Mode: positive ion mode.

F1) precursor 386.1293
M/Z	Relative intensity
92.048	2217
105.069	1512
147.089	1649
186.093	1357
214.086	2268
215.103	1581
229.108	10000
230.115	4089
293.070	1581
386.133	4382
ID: C18H20N5O3S+; most likely C18H19N5O3S as [M+H]+. No structure assigned. This scan alone may not settle the call. RT = 3.3 min.
Fragment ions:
- m/z 386.133 C18H20N5O3S+ (precursor)
- m/z 230.115 C14H16NO2+ (C4H4N4OS lost)
- m/z 229.108 C12H13N4O+ (C6H7NO2S lost)
- m/z 214.086 C13H12NO2+ (C5H8N4OS lost)
- m/z 186.093 C12H12NO+
- m/z 147.089 C4H11N4O2+
- m/z 105.069 C8H9+
- m/z 92.048 C6H6N+

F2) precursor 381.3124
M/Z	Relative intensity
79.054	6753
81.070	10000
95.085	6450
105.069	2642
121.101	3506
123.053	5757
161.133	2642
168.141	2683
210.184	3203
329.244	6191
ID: Best ion formula, uncertain: C22H41N2O3+. This scan alone may not settle the call. RT = 3.3 min.
Fragment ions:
- m/z 210.184 C13H24NO+ (C9H17NO2 lost)
- m/z 168.141 C10H18NO+
- m/z 161.133 C12H17+
- m/z 121.101 C9H13+
- m/z 105.069 C8H9+
- m/z 95.085 C7H11+
- m/z 81.070 C6H9+
- m/z 79.054 C6H7+

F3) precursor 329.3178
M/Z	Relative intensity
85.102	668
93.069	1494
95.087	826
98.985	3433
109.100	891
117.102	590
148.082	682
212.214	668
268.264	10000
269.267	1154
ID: C19H41N2O2+; most likely C19H40N2O2 as [M+H]+. No structure assigned. RT = 3.3 min.
Chance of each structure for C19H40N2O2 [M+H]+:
- N,N-dimethyl-3-(tetradecanoylamino)propan-1-amine oxide, CCCCCCCCCCCCCC(=O)NCCC[N+](C)(C)[O-], p=0.38
- none of these, p=0.62
Fragment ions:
- m/z 268.264 C17H34NO+ (C2H7NO lost)
- m/z 117.102 C5H13N2O+
- m/z 109.100 C8H13+
- m/z 95.087 C7H11+
- m/z 93.069 C7H9+
- m/z 85.102 C6H13+

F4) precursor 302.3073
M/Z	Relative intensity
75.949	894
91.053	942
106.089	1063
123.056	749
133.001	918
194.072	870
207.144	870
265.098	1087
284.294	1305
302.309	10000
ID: Best ion formula, uncertain: C18H40NO2+. RT = 3.3 min

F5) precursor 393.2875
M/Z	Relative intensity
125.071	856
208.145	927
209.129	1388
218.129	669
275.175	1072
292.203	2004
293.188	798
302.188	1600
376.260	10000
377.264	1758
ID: [M+NH4]+ of C21H33N3O3; best candidate, uncertain: CC(C)(C)C(=O)Nc1cc(NC(=O)C(C)(C)C)cc(NC(=O)C(C)(C)C)c1. RT = 3.3 min.
Chance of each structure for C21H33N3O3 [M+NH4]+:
- CC(C)(C)C(=O)Nc1cc(NC(=O)C(C)(C)C)cc(NC(=O)C(C)(C)C)c1, p=0.66
- N-[3,5-bis(2-methylbutanoylamino)phenyl]-2-methylbutanamide, CCC(C)C(=O)Nc1cc(NC(=O)C(C)CC)cc(NC(=O)C(C)CC)c1, p=0.05
- none of these, p=0.29
Fragment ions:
- m/z 376.260 C21H34N3O3+ (NH3 lost)
- m/z 293.188 C16H25N2O3+ (C5H12N2 lost)
- m/z 292.203 C16H26N3O2+ (C5H11NO lost)
- m/z 275.175 C16H23N2O2+ (C5H14N2O lost)
- m/z 218.129 C12H16N3O+ (C9H21NO2 lost)
- m/z 209.129 C11H17N2O2+ (C10H20N2O lost)
- m/z 208.145 C11H18N3O+ (C10H19NO2 lost)
- m/z 125.071 C6H9N2O+

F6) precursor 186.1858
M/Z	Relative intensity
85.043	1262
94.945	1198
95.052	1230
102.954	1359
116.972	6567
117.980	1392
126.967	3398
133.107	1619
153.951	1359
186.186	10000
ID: Best ion formula, uncertain: C11H24NO+. This scan alone may not settle the call. Much of the strong signal is not assigned to this ion. RT = 3.5 min

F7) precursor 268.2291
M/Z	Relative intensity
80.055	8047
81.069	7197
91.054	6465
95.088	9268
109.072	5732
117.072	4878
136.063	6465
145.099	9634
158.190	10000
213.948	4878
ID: Best ion formula, uncertain: C16H30NO2+. Much of the strong signal is not assigned to this ion. RT = 3.5 min

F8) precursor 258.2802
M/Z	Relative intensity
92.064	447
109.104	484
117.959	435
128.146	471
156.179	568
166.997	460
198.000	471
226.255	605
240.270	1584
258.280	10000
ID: Best ion formula, uncertain: C16H36NO+. RT = 3.5 min

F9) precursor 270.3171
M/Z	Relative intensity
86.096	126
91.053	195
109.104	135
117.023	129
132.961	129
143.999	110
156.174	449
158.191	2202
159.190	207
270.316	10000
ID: [M]+ of C18H40N, probably Dimethyldioctylammonium, CCCCCCCC[N+](C)(C)CCCCCCCC. This scan alone may not settle the call. RT = 3.5 min.
Chance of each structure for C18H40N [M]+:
- Dimethyldioctylammonium, CCCCCCCC[N+](C)(C)CCCCCCCC, p=0.76
- none of these, p=0.24
Fragment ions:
- m/z 270.316 C18H40N+ (precursor)
- m/z 158.191 C10H24N+ (C8H16 lost)
- m/z 156.174 C10H22N+ (C8H18 lost)
- m/z 86.096 C5H12N+ (C13H28 lost)

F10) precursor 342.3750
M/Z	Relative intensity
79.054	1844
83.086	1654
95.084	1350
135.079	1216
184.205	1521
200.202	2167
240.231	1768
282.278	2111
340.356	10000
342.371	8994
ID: Low-mass fragments fit 83.086 C6H11+. Candidate ion formulas, none certain: C22H48NO+ 0.45. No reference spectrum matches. RT = 3.5 min

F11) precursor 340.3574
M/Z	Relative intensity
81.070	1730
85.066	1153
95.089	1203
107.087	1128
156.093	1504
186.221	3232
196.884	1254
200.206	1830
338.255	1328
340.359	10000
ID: Low-mass fragments fit 107.087 C8H11+. No confident formula. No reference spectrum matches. RT = 3.6 min

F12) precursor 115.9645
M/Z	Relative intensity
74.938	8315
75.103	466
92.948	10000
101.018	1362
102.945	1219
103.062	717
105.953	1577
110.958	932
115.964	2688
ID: Likely inorganic or metal-containing ion. RT = 3.6 min

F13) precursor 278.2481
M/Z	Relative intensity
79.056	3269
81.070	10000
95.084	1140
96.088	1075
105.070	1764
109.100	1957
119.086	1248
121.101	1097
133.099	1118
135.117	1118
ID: Best ion formula, uncertain: C18H32NO+. RT = 3.7 min.
Fragment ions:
- m/z 135.117 C10H15+ (C8H17NO lost)
- m/z 121.101 C9H13+ (C9H19NO lost)
- m/z 119.086 C9H11+ (C9H21NO lost)
- m/z 109.100 C8H13+ (C10H19NO lost)
- m/z 105.070 C8H9+ (C10H23NO lost)
- m/z 95.084 C7H11+ (C11H21NO lost)
- m/z 81.070 C6H9+ (C12H23NO lost)
- m/z 79.056 C6H7+ (C12H25NO lost)

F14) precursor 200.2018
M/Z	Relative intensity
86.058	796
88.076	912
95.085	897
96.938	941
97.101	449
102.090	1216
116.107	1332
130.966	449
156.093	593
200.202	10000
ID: C12H26NO+; most likely C12H25NO as [M+H]+. No structure assigned. RT = 3.7 min.
Chance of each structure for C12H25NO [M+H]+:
- Dodecanamide, CCCCCCCCCCCC(N)=O, p=0.30
- N,N-Dimethyldecanamide, CCCCCCCCCC(=O)N(C)C, p=0.07
- none of these, p=0.63
Fragment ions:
- m/z 200.202 C12H26NO+ (precursor)
- m/z 116.107 C6H14NO+ (C6H12 lost)
- m/z 102.090 C5H12NO+ (C7H14 lost)
- m/z 97.101 C7H13+ (C5H13NO lost)
- m/z 95.085 C7H11+ (C5H15NO lost)
- m/z 88.076 C4H10NO+ (C8H16 lost)

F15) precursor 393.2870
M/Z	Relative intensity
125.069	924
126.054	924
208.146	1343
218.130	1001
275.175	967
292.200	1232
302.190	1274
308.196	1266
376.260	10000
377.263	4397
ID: [M+NH4]+ of C21H33N3O3; best candidate, uncertain: CC(C)(C)C(=O)Nc1cc(NC(=O)C(C)(C)C)cc(NC(=O)C(C)(C)C)c1. This scan alone may not settle the call. RT = 3.7 min.
Chance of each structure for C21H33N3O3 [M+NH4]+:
- CC(C)(C)C(=O)Nc1cc(NC(=O)C(C)(C)C)cc(NC(=O)C(C)(C)C)c1, p=0.60
- N-[3,5-bis(2-methylbutanoylamino)phenyl]-2-methylbutanamide, CCC(C)C(=O)Nc1cc(NC(=O)C(C)CC)cc(NC(=O)C(C)CC)c1, p=0.04
- none of these, p=0.36
Fragment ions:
- m/z 376.260 C21H34N3O3+ (NH3 lost)
- m/z 308.196 C16H26N3O3+ (C5H11N lost)
- m/z 292.200 C16H26N3O2+ (C5H11NO lost)
- m/z 275.175 C16H23N2O2+ (C5H14N2O lost)
- m/z 218.130 C12H16N3O+ (C9H21NO2 lost)
- m/z 208.146 C11H18N3O+ (C10H19NO2 lost)
- m/z 126.054 C6H8NO2+
- m/z 125.069 C6H9N2O+

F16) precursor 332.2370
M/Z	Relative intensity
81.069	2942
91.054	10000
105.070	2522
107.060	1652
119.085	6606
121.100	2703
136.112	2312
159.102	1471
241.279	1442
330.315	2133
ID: Candidate ion formulas, none certain: C16H34N3O2S+ 0.18. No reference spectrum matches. RT = 3.8 min

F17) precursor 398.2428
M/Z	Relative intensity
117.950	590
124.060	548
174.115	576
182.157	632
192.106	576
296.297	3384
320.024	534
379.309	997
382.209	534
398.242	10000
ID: Best ion formula, uncertain: C21H33N3NaO3+. This ion alone may not settle the call. RT = 3.9 min

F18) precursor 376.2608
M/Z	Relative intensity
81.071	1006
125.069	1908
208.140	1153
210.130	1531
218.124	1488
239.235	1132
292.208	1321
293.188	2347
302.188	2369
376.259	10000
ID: Best ion formula, uncertain: C21H34N3O3+. This scan alone may not settle the call. RT = 3.9 min

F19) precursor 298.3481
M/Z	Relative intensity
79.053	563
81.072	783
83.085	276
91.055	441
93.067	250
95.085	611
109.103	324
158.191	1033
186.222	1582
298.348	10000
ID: Best ion formula, uncertain: C20H44N+. RT = 3.9 min

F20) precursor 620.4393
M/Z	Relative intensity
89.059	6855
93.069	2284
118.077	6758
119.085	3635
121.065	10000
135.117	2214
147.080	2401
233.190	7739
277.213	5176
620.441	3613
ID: Best ion formula, uncertain: C32H62NO10+. This scan alone may not settle the call. RT = 4.0 min.
Chance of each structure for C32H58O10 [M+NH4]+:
- CCCCCCCCc1ccc(OCCOCCOCCOCCOCCOCCOCCOCCOCCO)cc1, p=0.24
- CC(C)CCCCCc1ccc(OCCOCCOCCOCCOCCOCCOCCOCCOCCO)cc1, p=0.05
- none of these, p=0.71
Fragment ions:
- m/z 620.441 C32H62NO10+ (precursor)
- m/z 233.190 C16H25O+
- m/z 147.080 C10H11O+
- m/z 135.117 C10H15+
- m/z 121.065 C8H9O+
- m/z 119.085 C9H11+
- m/z 93.069 C7H9+
- m/z 89.059 C4H9O2+

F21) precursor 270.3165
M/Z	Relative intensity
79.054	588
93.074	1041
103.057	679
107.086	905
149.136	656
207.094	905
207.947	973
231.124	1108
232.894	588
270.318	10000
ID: Ion formula C18H40N+; adduct and structure open. This scan alone may not settle the call. RT = 4.0 min

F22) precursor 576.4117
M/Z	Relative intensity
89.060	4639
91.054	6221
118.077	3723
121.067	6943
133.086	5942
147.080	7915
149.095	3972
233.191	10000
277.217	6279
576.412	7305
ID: Best ion formula, uncertain: C30H58NO9+. This scan alone may not settle the call. RT = 4.0 min.
Chance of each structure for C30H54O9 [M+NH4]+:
- CCCCCCCCc1ccc(OCCOCCOCCOCCOCCOCCOCCOCCO)cc1, p=0.28
- CCCCCCCCOCCOCCOCCOCCOCCOCCOCCOCCOc1ccccc1, p=0.03
- none of these, p=0.69
Fragment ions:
- m/z 576.412 C30H58NO9+ (precursor)
- m/z 277.217 C18H29O2+
- m/z 233.191 C16H25O+
- m/z 149.095 C10H13O+
- m/z 147.080 C10H11O+
- m/z 133.086 C6H13O3+
- m/z 91.054 C7H7+
- m/z 89.060 C4H9O2+

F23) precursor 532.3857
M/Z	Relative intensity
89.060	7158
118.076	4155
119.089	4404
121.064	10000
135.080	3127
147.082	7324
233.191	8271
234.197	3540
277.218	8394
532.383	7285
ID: Best ion formula, uncertain: C28H54NO8+. RT = 4.0 min.
Fragment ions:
- m/z 532.383 C28H54NO8+ (precursor)
- m/z 277.218 C18H29O2+
- m/z 233.191 C16H25O+
- m/z 147.082 C10H11O+
- m/z 135.080 C9H11O+
- m/z 121.064 C8H9O+

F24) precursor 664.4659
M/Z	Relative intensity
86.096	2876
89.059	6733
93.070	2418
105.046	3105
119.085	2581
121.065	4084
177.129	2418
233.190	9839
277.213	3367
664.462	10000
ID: Low-mass fragments fit 89.059 C4H9O2+, 86.096 C5H12N+. No confident formula. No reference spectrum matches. RT = 4.0 min

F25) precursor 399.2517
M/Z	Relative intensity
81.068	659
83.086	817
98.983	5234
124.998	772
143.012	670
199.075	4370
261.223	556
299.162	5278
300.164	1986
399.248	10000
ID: [M+H]+ of C18H39O7P; best candidate, uncertain: Tri(butoxyethyl)phosphate, CCCCOCCOP(=O)(OCCOCCCC)OCCOCCCC. Class: Organic phosphoric acids and derivatives. RT = 4.1 min.
Chance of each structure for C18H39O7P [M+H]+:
- Tri(butoxyethyl)phosphate, CCCCOCCOP(=O)(OCCOCCCC)OCCOCCCC, p=0.66
- tris[1-(2-methylpropoxy)ethyl] phosphate, CC(C)COC(C)OP(=O)(OC(C)OCC(C)C)OC(C)OCC(C)C, p=0.10
- none of these, p=0.24
Fragment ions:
- m/z 399.248 C18H40O7P+ (precursor)
- m/z 299.162 C12H28O6P+ (C6H12O lost)
- m/z 98.983 H4O4P+
- m/z 83.086 C6H11+

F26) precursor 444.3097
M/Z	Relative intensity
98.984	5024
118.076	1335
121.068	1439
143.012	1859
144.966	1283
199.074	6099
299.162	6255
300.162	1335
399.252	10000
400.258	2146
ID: Precursor loses C2H7N to 399.252. No confident formula. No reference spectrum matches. RT = 4.2 min

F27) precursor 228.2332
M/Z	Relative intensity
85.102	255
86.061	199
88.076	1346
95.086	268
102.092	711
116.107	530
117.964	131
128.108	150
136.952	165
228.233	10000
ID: [M+H]+ of C14H29NO; probably Tetradecanamide, CCCCCCCCCCCCCC(N)=O or a near isomer. Class: Fatty Acyls. RT = 4.2 min.
Chance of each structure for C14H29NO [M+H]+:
- Tetradecanamide, CCCCCCCCCCCCCC(N)=O, p=0.77
- none of these, p=0.23
Fragment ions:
- m/z 228.233 C14H30NO+ (precursor)
- m/z 128.108 C7H14NO+ (C7H16 lost)
- m/z 116.107 C6H14NO+ (C8H16 lost)
- m/z 102.092 C5H12NO+ (C9H18 lost)
- m/z 95.086 C7H11+ (C7H19NO lost)
- m/z 88.076 C4H10NO+ (C10H20 lost)
- m/z 86.061 C4H8NO+ (C10H22 lost)
- m/z 85.102 C6H13+ (C8H17NO lost)

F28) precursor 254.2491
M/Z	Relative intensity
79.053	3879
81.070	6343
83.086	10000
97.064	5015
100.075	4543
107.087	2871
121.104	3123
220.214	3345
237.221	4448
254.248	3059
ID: Tentatively the lipid FA 16:1 amide (C16H31NO, [M+H]+). RT = 4.4 min.
Fragment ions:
- m/z 254.248 C16H32NO+ (precursor)
- m/z 237.221 C16H29O+ (NH3 lost)
- m/z 107.087 C8H11+ (C8H21NO lost)
- m/z 100.075 C5H10NO+ (C11H22 lost)
- m/z 97.064 C6H9O+ (C10H23N lost)
- m/z 83.086 C6H11+ (C10H21NO lost)
- m/z 81.070 C6H9+ (C10H23NO lost)
- m/z 79.053 C6H7+ (C10H25NO lost)

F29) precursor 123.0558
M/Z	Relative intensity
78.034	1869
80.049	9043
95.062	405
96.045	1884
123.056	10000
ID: [M+H]+ of C6H6N2O, probably Nicotinamide, NC(=O)c1cccnc1. Class: Pyridines and derivatives. RT = 4.4 min.
Chance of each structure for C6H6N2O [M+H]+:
- Nicotinamide, NC(=O)c1cccnc1, p=0.90
- none of these, p=0.10
Fragment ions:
- m/z 123.056 C6H7N2O+ (precursor)
- m/z 96.045 C5H6NO+ (HCN lost)
- m/z 95.062 C5H7N2+ (CO lost)
- m/z 80.049 C5H6N+ (HNCO lost)
- m/z 78.034 C5H4N+ (CH3NO lost)

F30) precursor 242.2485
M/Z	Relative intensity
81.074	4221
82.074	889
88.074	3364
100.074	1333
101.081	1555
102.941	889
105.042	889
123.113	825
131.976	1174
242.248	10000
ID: Best ion formula, uncertain: C15H32NO+. This scan alone may not settle the call. Much of the strong signal is not assigned to this ion. RT = 4.4 min

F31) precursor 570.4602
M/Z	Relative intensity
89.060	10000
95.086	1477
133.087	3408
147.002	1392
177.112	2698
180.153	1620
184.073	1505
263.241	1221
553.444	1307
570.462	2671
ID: Low-mass fragments fit 89.060 C4H9O2+. No confident formula. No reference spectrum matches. RT = 4.6 min

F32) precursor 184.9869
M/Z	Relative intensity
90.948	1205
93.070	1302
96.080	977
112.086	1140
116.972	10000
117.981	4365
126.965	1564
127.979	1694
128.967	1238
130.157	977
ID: Likely inorganic or metal-containing ion. RT = 4.6 min

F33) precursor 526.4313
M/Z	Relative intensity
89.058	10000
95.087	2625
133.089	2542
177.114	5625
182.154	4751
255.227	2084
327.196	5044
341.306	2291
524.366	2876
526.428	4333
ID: Low-mass fragments fit 95.087 C7H11+, 89.058 C4H9O2+. No confident formula. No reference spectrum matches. RT = 4.6 min

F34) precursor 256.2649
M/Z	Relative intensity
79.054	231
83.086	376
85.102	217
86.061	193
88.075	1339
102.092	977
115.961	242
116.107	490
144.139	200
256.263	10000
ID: [M+H]+ of C16H33NO; probably Palmitamide, CCCCCCCCCCCCCCCC(N)=O or a near isomer. RT = 4.7 min.
Chance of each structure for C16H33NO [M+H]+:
- Palmitamide, CCCCCCCCCCCCCCCC(N)=O, p=0.71
- none of these, p=0.29
Fragment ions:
- m/z 256.263 C16H34NO+ (precursor)
- m/z 144.139 C8H18NO+ (C8H16 lost)
- m/z 116.107 C6H14NO+ (C10H20 lost)
- m/z 102.092 C5H12NO+ (C11H22 lost)
- m/z 88.075 C4H10NO+ (C12H24 lost)
- m/z 86.061 C4H8NO+ (C12H26 lost)
- m/z 85.102 C6H13+ (C10H21NO lost)
- m/z 83.086 C6H11+ (C10H23NO lost)
- m/z 79.054 C6H7+ (C10H27NO lost)

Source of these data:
Acquired on: maXis
Study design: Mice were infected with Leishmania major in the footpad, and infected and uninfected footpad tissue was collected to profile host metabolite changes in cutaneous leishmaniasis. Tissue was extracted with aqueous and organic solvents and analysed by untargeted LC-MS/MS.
Sample metadata: run type: blank; method: aqueous extract
Project: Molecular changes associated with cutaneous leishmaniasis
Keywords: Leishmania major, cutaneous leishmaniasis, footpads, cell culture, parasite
